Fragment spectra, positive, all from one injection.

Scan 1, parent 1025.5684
[70.066,100] = C4H8N+, [72.081,17] = C4H10N+, [84.045,6] = C4H6NO+, [86.097,10] = C5H12N+, [91.890,3], [98.060,19] = C5H8NO+, [101.071,6] = C4H9N2O+, [102.055,3]
[120.081,69] = C8H10N+, [126.055,16] = C6H8NO2+, [148.061,7] = C5H10NO4+, [167.118,9] = C9H15N2O+, [169.134,3], [171.149,13] = C9H19N2O+, [181.098,6] = C9H13N2O2+, [195.113,12] = C10H15N2O2+
[199.145,9] = C10H19N2O2+, [208.108,3], [209.092,9] = C10H13N2O3+, [217.134,33] = C13H17N2O+, [233.165,5] = C14H21N2O+, [245.112,14] = C8H15N5O4+•, [245.130,19] = C14H17N2O2+, [342.182,16] = C19H24N3O3+
[355.162,6], [358.214,4] = C20H28N3O3+, [427.270,5], [455.263,5]
-> Ion formula probably C50H77N10O13+. Observed at 6.5 min.

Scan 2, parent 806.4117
[70.066,100] = C4H8N+, [72.033,2], [72.081,6] = C4H10N+, [86.097,3], [116.070,4], [120.081,42] = C8H10N+, [141.103,9] = C7H13N2O+, [148.061,2]
[169.097,8] = C8H13N2O2+, [217.134,22] = C13H17N2O+, [219.150,16] = C13H19N2O+, [245.113,100] = C10H17N2O5+, [247.145,9] = C14H19N2O2+, [284.165,2], [318.180,2], [363.818,2]
[394.381,2], [505.841,2], [715.527,2]
-> Likely CC(NC(=O)C(NC(=O)C(N)Cc1ccccc1)C(C)C)C(=O)N1CCCC1C(=O)NC(Cc1ccccc1)C(=O)N1CCCC1C(=O)NC(CCC(=O)O)C(=O)O or a close isomer (C41H55N7O10, [M+H]+). Likely class: Carboxylic acids and derivatives. Observed at 6.2 min.
Chance of each structure for C41H55N7O10 [M+H]+: 74% CC(NC(=O)C(NC(=O)C(N)Cc1ccccc1)C(C)C)C(=O)N1CCCC1C(=O)NC(Cc1ccccc1)C(=O)N1CCCC1C(=O)NC(CCC(=O)O)C(=O)O | 26% not listed

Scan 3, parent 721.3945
[62.037,3], [70.066,100] = C4H8N+, [72.081,13] = C4H10N+, [84.045,6] = C4H6NO+, [86.097,9] = C5H12N+, [109.987,2], [116.071,6] = C5H10NO2+, [120.081,3]
[127.087,5] = C6H11N2O+, [129.066,7] = C5H9N2O2+, [129.103,5] = C6H13N2O+, [136.076,5] = C8H10NO+, [155.082,37] = C7H11N2O2+, [212.103,3], [217.134,9] = C13H17N2O+, [226.156,56] = C11H20N3O2+
[229.155,77] = C11H21N2O3+, [240.099,6] = C10H14N3O4+, [254.150,18] = C12H20N3O3+, [337.150,4], [394.176,4] = C22H24N3O4+, [465.251,4]
-> Ion formula probably C38H53N6O8+. A better scan would help confirm this. Observed at 6.3 min.

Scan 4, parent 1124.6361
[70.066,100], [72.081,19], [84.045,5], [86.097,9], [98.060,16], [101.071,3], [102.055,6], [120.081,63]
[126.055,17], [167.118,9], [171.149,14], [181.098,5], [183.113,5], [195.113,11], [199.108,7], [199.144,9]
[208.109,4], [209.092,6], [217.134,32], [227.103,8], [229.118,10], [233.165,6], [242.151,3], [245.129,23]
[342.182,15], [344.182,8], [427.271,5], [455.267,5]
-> Small ions: 171.149 C9H19N2O+, 167.118 C9H15N2O+, 126.055 C6H8NO2+, 120.081 C8H10N+, 102.055 C4H8NO2+, 98.060 C5H8NO+, 86.097 C5H12N+, 72.081 C4H10N+, 70.066 C4H8N+. Observed at 6.9 min.

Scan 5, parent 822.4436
[70.066,100] = C4H8N+, [71.069,8], [72.081,15] = C4H10N+, [86.097,9] = C5H12N+, [91.890,5], [116.071,10] = C5H10NO2+, [120.081,6] = C8H10N+, [127.087,8] = C6H11N2O+
[136.076,7] = C8H10NO+, [155.081,9] = C7H11N2O2+, [169.134,42] = C9H17N2O+, [170.138,10], [173.128,20] = C8H17N2O2+, [197.129,8] = C10H17N2O2+, [201.124,23] = C9H17N2O3+, [215.139,36] = C10H19N2O3+
[216.143,13], [217.134,24] = C13H17N2O+, [245.129,19] = C14H17N2O2+, [263.140,4] = C14H19N2O3+, [272.161,6], [300.193,9] = C15H22N7+, [338.135,3], [339.136,3]
[360.192,10], [409.210,3], [437.206,5], [438.209,4]
-> Ion C42H60N7O10+, likely [M+H]+ of C42H59N7O10; structure open. Likely class: Carboxylic acids and derivatives. A better scan would help confirm this. Observed at 6.8 min.

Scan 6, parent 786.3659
[55.985,2], [70.066,100] = C4H8N+, [72.081,3], [75.885,2], [86.097,8] = C5H12N+, [91.889,4], [110.072,3], [141.103,2]
[169.098,3], [182.810,3], [183.150,4] = C10H19N2O+, [185.094,5], [213.087,41] = C9H13N2O4+, [213.125,8], [229.155,93] = C11H21N2O3+, [229.178,6] = C9H21N6O+
[229.911,3], [247.109,3], [284.124,19] = C12H18N3O5+, [325.043,3]
-> Ion formula probably C37H52N7O12+. Observed at 6.7 min.

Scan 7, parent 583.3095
[68.050,5] = C4H6N+, [70.066,5] = C4H8N+, [86.060,69] = C4H8NO+, [86.097,28] = C5H12N+, [143.082,22] = C6H11N2O2+, [143.118,2], [171.077,35] = C7H11N2O3+, [189.087,3]
[189.124,7] = C8H17N2O3+, [302.171,100] = C13H24N3O5+
-> Ion formula probably C26H43N6O9+. Observed at 6.7 min.

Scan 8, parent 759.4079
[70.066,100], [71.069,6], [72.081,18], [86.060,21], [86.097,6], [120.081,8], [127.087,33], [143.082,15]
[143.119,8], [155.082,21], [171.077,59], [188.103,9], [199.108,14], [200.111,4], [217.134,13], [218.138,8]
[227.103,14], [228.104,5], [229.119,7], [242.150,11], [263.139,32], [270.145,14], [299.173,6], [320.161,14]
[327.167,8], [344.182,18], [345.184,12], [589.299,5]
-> Small ions: 171.077 C7H11N2O3+, 155.082 C7H11N2O2+, 143.119 C7H15N2O+, 143.082 C6H11N2O2+, 127.087 C6H11N2O+, 120.081 C8H10N+, 86.097 C5H12N+, 86.060 C4H8NO+, 72.081 C4H10N+, 70.066 C4H8N+. Observed at 6.2 min.

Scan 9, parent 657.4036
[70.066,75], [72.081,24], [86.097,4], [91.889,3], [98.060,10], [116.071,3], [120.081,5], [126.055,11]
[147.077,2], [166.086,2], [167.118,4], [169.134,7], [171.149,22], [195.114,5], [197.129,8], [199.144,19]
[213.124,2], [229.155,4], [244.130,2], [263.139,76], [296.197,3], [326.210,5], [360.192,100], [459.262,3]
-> Small ions: 171.149 C9H19N2O+, 169.134 C9H17N2O+, 126.055 C6H8NO2+, 98.060 C5H8NO+, 72.081 C4H10N+, 70.066 C4H8N+. Observed at 6.2 min.

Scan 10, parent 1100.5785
[70.066,100] = C4H8N+, [72.081,6] = C4H10N+, [86.097,2], [120.081,6] = C8H10N+, [127.087,5] = C6H11N2O+, [133.061,3], [136.076,19] = C8H10NO+, [155.082,43] = C7H11N2O2+
[169.134,3], [183.077,2], [183.149,41] = C10H19N2O+, [197.129,2], [211.145,3], [213.087,5] = C9H13N2O4+, [217.134,32] = C13H17N2O+, [230.114,32] = C9H16N3O4+
[233.129,3], [235.144,16] = C13H19N2O2+, [240.171,7] = C12H22N3O2+, [245.129,11] = C14H17N2O2+, [252.135,13] = C12H18N3O3+, [263.139,12] = C14H19N2O3+, [337.224,26], [360.192,2]
[365.219,8]
-> Tentatively CCC(C)C(NC(=O)C1CCCN1C(=O)CNC(=O)C1CCCN1C(=O)C(Cc1ccccc1)NC(=O)C1CCCN1C(=O)C(Cc1ccc(O)cc1)NC(=O)C(N)C(C)C)C(=O)N1CCCC1C(=O)NC(CC(N)=O)C(=O)O or a related isomer (C55H77N11O13, [M+H]+). Likely class: Carboxylic acids and derivatives. Observed at 6.5 min.
Chance of each structure for C55H77N11O13 [M+H]+: 56% CCC(C)C(NC(=O)C1CCCN1C(=O)CNC(=O)C1CCCN1C(=O)C(Cc1ccccc1)NC(=O)C1CCCN1C(=O)C(Cc1ccc(O)cc1)NC(=O)C(N)C(C)C)C(=O)N1CCCC1C(=O)NC(CC(N)=O)C(=O)O | 44% not listed

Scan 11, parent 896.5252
[70.066,100] = C4H8N+, [72.081,24] = C4H10N+, [84.044,5] = C4H6NO+, [86.097,18] = C5H12N+, [98.060,22] = C5H8NO+, [101.071,6] = C4H9N2O+, [116.070,6] = C5H10NO2+, [120.081,69] = C8H10N+
[126.055,17] = C6H8NO2+, [131.118,4], [167.119,9] = C9H15N2O+, [171.076,3], [171.150,19] = C9H19N2O+, [195.113,12] = C10H15N2O2+, [199.145,9] = C10H19N2O2+, [209.093,5] = C10H13N2O3+
[217.134,30] = C13H17N2O+, [226.119,18] = C10H16N3O3+, [227.103,15] = C10H15N2O4+, [233.165,5] = C14H21N2O+, [242.151,7] = C11H20N3O3+, [245.129,26] = C14H17N2O2+, [314.188,3], [342.181,17] = C19H24N3O3+
[358.213,4] = C20H28N3O3+, [427.273,5], [455.266,5], [510.434,3]
-> Ion C45H70N9O10+, likely [M+H]+ of C45H69N9O10; structure open. Likely class: Carboxylic acids and derivatives. Observed at 6.6 min.

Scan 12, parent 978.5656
[70.066,100] = C4H8N+, [86.097,9] = C5H12N+, [91.892,6], [98.061,4], [101.072,3], [115.087,17] = C5H11N2O+, [126.056,6] = C6H8NO2+, [173.129,6] = C8H17N2O2+
[198.125,8] = C9H16N3O2+, [200.140,4] = C9H18N3O2+, [226.119,48] = C10H16N3O3+, [229.155,71] = C11H21N2O3+, [229.178,5] = C9H21N6O+, [243.108,5], [312.168,5], [322.153,4]
[323.139,4], [326.208,89], [340.162,32], [357.363,3], [382.987,5], [425.250,5], [453.248,6], [534.117,3]
[573.990,3], [622.493,3], [894.152,4], [951.054,3]
-> Ion formula probably C45H76N11O13+. Observed at 6.2 min.

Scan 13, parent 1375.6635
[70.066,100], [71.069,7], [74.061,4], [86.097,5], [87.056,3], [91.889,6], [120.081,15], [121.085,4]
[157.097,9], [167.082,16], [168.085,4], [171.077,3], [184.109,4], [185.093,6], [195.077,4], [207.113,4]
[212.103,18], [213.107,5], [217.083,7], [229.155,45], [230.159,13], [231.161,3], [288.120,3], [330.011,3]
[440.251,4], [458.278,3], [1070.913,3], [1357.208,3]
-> Small ions: 167.082 C8H11N2O2+, 157.097 C7H13N2O2+, 120.081 C8H10N+, 86.097 C5H12N+, 70.066 C4H8N+. Observed at 6.6 min.

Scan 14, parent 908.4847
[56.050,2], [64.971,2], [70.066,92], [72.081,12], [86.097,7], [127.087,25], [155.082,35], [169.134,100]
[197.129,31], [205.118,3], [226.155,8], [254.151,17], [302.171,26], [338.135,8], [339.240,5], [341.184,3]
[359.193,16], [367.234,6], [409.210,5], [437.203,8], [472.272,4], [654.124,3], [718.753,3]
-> Small ions: 169.134 C9H17N2O+, 155.082 C7H11N2O2+, 127.087 C6H11N2O+, 86.097 C5H12N+, 72.081 C4H10N+, 70.066 C4H8N+. Observed at 6.4 min.

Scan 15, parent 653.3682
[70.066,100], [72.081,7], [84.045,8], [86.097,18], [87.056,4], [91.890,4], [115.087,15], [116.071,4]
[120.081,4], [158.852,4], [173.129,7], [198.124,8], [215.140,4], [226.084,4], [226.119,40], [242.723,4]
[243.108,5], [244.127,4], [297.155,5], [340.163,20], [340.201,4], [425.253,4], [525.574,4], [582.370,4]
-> Small ions: 115.087 C5H11N2O+, 86.097 C5H12N+, 84.045 C4H6NO+, 72.081 C4H10N+, 70.066 C4H8N+. Observed at 6.3 min.

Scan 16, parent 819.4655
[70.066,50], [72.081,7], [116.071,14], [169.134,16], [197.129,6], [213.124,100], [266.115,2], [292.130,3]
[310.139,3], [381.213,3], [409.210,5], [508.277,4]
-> Small ions: 169.134 C9H17N2O+, 116.071 C5H10NO2+, 72.081 C4H10N+, 70.066 C4H8N+. Observed at 6.4 min.

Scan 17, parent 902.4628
[70.066,83] = C4H8N+, [86.097,9] = C5H12N+, [115.087,2], [120.081,44] = C8H10N+, [125.071,3], [167.082,15] = C8H11N2O2+, [183.149,4], [184.108,12] = C8H14N3O2+
[195.077,8] = C9H11N2O3+, [201.123,6] = C9H17N2O3+, [207.113,3], [212.103,42] = C9H14N3O3+, [217.098,4] = C12H13N2O2+, [217.134,2], [229.155,100] = C11H21N2O3+, [235.108,2]
[264.134,2], [309.147,4], [332.125,7], [350.135,10] = C16H20N3O6+, [440.251,12]
-> Tentatively CCC(C)C(NC(=O)C1CCCN1C(=O)C(CC(N)=O)NC(=O)C1CCCN1C(=O)C(NC(=O)C(CC(=O)O)NC(=O)C(CO)NC(=O)C(N)Cc1ccccc1)C(C)CC)C(=O)O or a related isomer (C42H63N9O13, [M+H]+). Observed at 6.1 min.
Chance of each structure for C42H63N9O13 [M+H]+: 28% CCC(C)C(NC(=O)C1CCCN1C(=O)C(CC(N)=O)NC(=O)C1CCCN1C(=O)C(NC(=O)C(CC(=O)O)NC(=O)C(CO)NC(=O)C(N)Cc1ccccc1)C(C)CC)C(=O)O | 3% CCC(C)C(NC(=O)C(CC(=O)O)NC(=O)C(CO)NC(=O)C(N)Cc1ccccc1)C(=O)N1CCCC1C(=O)NC(CC(N)=O)C(=O)N1CCCC1C(=O)NC(CC(C)C)C(=O)O (in silico) | 69% not listed

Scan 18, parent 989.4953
[60.045,2], [70.066,75] = C4H8N+, [86.097,13] = C5H12N+, [87.056,3], [120.081,14] = C8H10N+, [125.071,3], [162.092,2], [167.082,13] = C8H11N2O2+
[183.150,3], [184.108,10] = C8H14N3O2+, [195.077,8] = C9H11N2O3+, [203.067,3], [207.113,43] = C11H15N2O2+, [212.103,41] = C9H14N3O3+, [229.155,100] = C11H21N2O3+, [235.108,10] = C12H15N2O3+
[275.176,3], [309.145,3], [343.198,2], [437.170,2], [440.251,14]
-> Ion formula probably C45H69N10O15+. Observed at 6.2 min.

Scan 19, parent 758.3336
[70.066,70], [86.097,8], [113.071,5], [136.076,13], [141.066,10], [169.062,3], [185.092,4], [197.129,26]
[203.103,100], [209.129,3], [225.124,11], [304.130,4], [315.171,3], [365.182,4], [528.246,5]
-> Small ions: 141.066 C6H9N2O2+, 136.076 C8H10NO+, 113.071 C5H9N2O+, 86.097 C5H12N+, 70.066 C4H8N+. Observed at 6.6 min.

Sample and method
Organism: Bacteroides thetaiotaomicron
Instrument: Q Exactive
Sample: treatment: Mayonnaise extract; strain: VPI-5482; method: C18 reverse phase, positive mode, Q Exactive; extract: C18 SPE, methanol-water (1:1); time: 72 h; medium: PSB
Data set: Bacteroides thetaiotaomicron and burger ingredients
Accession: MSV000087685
